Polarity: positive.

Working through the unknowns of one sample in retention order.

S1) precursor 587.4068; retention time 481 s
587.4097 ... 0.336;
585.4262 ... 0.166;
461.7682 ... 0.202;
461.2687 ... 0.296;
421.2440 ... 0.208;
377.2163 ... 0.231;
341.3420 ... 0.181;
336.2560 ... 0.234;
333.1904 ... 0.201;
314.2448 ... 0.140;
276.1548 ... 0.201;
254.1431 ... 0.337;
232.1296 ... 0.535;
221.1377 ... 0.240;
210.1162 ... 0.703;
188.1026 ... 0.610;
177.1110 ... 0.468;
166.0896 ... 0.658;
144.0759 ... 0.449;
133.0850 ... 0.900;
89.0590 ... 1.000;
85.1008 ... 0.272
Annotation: Fragments with one fitting formula: 144.0759 C5H10N3O2+, 89.0590 C4H9O2+, 85.1008 C6H13+. Possible markers: 89.0590 (polyethylene glycol unit).

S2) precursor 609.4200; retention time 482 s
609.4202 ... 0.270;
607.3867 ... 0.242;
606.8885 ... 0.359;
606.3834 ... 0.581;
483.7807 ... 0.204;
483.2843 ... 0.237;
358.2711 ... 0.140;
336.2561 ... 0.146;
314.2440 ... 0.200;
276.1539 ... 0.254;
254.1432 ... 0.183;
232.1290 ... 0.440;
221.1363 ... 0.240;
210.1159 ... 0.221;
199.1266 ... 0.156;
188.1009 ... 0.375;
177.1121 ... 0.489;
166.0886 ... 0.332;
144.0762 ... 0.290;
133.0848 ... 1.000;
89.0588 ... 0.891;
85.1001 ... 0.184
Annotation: Fragments with one fitting formula: 144.0762 C5H10N3O2+, 89.0588 C4H9O2+, 85.1001 C6H13+. Possible markers: 89.0588 (polyethylene glycol unit).

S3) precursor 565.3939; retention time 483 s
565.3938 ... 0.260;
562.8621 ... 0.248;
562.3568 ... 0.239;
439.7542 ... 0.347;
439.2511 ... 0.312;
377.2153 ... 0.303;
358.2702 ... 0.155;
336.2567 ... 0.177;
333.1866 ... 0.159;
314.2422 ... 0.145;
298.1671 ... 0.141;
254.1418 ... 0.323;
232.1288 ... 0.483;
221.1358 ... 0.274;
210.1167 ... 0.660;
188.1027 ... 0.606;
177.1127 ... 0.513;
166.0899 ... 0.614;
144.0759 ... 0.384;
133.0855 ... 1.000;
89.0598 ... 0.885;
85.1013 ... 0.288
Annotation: Fragments with one fitting formula: 144.0759 C5H10N3O2+, 133.0855 C6H13O3+, 89.0598 C4H9O2+, 85.1013 C6H13+. Possible markers: 133.0855 (polyethylene glycol unit), 89.0598 (polyethylene glycol unit).

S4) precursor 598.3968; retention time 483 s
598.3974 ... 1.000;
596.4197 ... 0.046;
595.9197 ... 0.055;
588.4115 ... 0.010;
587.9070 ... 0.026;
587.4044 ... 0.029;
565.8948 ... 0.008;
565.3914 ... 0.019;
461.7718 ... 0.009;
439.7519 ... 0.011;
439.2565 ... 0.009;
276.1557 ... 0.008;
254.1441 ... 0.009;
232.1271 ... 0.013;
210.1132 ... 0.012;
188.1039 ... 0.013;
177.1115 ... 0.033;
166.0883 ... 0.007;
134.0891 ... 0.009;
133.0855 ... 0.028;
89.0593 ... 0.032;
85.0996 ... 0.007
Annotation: Fragments with one fitting formula: 133.0855 C6H13O3+, 89.0593 C4H9O2+. Possible markers: 133.0855 (polyethylene glycol unit), 89.0593 (polyethylene glycol unit).

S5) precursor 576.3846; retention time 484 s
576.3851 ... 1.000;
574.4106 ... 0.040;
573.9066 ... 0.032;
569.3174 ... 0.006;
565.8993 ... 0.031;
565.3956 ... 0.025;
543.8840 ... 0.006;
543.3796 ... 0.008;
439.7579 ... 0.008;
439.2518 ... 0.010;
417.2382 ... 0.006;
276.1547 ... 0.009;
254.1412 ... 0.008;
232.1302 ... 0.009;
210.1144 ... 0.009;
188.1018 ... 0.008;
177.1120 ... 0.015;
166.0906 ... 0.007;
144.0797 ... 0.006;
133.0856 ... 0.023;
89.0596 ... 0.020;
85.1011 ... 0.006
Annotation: Fragments with one fitting formula: 144.0797 C10H10N+, 133.0856 C6H13O3+, 89.0596 C4H9O2+, 85.1011 C6H13+. Possible markers: 133.0856 (polyethylene glycol unit), 89.0596 (polyethylene glycol unit).

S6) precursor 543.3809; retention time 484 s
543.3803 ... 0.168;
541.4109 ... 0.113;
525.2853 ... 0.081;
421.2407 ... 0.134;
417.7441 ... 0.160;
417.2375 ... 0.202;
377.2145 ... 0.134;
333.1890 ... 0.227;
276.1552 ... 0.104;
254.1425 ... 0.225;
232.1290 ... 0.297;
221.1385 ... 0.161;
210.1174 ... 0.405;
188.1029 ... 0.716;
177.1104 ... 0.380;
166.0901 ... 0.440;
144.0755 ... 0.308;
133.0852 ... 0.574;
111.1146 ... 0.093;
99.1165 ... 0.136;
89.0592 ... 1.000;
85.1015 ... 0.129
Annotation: Fragments with one fitting formula: 144.0755 C5H10N3O2+, 99.1165 C7H15+, 89.0592 C4H9O2+, 85.1015 C6H13+. Possible markers: 89.0592 (polyethylene glycol unit).

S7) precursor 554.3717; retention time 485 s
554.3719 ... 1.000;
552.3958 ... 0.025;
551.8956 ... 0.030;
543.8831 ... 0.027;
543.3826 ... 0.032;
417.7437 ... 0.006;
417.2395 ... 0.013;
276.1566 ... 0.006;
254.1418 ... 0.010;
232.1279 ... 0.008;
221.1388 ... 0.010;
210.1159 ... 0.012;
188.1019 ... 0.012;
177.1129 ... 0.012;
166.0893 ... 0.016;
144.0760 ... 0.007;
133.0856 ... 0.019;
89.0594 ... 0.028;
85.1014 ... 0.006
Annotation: Fragments with one fitting formula: 144.0760 C5H10N3O2+, 133.0856 C6H13O3+, 89.0594 C4H9O2+, 85.1014 C6H13+. Possible markers: 133.0856 (polyethylene glycol unit), 89.0594 (polyethylene glycol unit).

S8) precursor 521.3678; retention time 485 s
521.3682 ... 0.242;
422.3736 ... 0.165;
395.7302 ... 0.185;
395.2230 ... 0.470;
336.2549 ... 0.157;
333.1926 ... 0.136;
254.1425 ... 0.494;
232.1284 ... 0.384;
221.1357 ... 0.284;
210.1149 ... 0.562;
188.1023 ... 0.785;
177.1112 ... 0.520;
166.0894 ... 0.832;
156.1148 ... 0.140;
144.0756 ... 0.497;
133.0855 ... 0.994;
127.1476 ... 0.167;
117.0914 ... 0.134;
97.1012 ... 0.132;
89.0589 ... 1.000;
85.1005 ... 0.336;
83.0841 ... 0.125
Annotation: Fragments with one fitting formula: 144.0756 C5H10N3O2+, 133.0855 C6H13O3+, 127.1476 C9H19+, 97.1012 C7H13+, 89.0589 C4H9O2+, 85.1005 C6H13+. Possible markers: 133.0855 (polyethylene glycol unit), 89.0589 (polyethylene glycol unit).

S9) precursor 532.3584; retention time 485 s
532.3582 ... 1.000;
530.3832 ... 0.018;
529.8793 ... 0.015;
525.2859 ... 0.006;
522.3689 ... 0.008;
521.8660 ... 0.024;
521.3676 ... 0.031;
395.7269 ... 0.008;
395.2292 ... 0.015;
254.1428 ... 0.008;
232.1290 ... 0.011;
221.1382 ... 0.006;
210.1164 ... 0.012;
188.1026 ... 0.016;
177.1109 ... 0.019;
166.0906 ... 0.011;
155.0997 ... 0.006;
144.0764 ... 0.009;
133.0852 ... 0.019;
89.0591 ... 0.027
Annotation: Fragments with one fitting formula: 144.0764 C5H10N3O2+, 89.0591 C4H9O2+. Possible markers: 89.0591 (polyethylene glycol unit).

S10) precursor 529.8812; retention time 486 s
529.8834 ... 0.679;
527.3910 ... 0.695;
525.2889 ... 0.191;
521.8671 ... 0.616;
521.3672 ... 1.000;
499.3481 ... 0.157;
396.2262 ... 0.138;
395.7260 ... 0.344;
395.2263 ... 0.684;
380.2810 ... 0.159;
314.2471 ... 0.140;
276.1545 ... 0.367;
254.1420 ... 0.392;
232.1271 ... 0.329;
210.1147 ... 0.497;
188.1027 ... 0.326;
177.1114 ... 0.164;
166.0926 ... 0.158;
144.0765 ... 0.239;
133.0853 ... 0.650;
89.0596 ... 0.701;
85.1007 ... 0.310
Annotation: Fragments with one fitting formula: 133.0853 C6H13O3+, 89.0596 C4H9O2+, 85.1007 C6H13+. Possible markers: 133.0853 (polyethylene glycol unit), 89.0596 (polyethylene glycol unit).

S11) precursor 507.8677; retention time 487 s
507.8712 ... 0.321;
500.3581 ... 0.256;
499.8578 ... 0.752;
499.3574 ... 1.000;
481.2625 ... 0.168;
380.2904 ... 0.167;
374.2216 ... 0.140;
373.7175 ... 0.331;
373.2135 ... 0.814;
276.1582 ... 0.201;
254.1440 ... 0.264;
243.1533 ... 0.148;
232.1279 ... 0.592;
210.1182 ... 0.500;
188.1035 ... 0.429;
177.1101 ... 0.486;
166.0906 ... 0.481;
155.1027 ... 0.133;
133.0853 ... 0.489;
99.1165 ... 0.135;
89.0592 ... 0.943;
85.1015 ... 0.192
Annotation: Fragments with one fitting formula: 133.0853 C6H13O3+, 99.1165 C7H15+, 89.0592 C4H9O2+, 85.1015 C6H13+. Possible markers: 133.0853 (polyethylene glycol unit), 89.0592 (polyethylene glycol unit).

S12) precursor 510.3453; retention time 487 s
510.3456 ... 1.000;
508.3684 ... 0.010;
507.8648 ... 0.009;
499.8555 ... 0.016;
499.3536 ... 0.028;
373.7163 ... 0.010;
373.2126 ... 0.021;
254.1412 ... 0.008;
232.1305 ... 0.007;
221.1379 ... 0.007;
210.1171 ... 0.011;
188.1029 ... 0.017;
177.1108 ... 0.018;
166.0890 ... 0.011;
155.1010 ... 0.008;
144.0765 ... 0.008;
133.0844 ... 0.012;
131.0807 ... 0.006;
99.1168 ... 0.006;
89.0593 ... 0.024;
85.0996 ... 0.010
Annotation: Ion formula probably C25H54NO5P2+. This scan alone may not settle the call.

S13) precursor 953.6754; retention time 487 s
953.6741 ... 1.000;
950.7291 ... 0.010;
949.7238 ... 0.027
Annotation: Ion formula probably C48H98NaO16+. This ion alone may not settle the call.

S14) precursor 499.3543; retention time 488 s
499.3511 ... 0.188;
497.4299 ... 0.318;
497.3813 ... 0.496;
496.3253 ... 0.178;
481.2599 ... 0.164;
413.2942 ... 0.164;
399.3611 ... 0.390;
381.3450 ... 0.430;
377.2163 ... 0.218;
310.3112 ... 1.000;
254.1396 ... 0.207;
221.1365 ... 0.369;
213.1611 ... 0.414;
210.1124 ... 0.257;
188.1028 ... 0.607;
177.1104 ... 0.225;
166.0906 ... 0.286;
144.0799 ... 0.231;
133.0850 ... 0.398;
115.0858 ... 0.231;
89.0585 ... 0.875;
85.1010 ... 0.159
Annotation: Fragments with one fitting formula: 144.0799 C10H10N+, 115.0858 C5H11N2O+, 85.1010 C6H13+.

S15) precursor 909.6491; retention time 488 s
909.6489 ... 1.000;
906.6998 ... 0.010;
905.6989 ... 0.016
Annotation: Ion formula probably C46H94NaO15+. This ion alone may not settle the call.
